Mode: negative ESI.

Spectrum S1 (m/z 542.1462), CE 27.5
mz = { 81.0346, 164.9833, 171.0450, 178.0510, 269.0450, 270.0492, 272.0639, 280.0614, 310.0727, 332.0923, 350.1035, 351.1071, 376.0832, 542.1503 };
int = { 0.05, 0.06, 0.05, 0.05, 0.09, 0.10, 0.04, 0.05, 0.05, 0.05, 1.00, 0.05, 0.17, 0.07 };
ann = ["C5H5O-", "", "C11H7O2-", "C9H8NO3-", "C15H9O5-", "", "", "C16H10NO4-", "C17H12NO5-", "C20H14NO4-", "C20H16NO5-", "", "C21H14NO6-", "precursor"]
Best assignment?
Best ion formula, uncertain: C30H24NO9-. Confidence 0.60.

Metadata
Organism listed for the study: Scutellaria barbata
Instrument: Q Exactive
Study: Reference metabolome of Scutellaria barbata, several tissues, redundant spectra removed
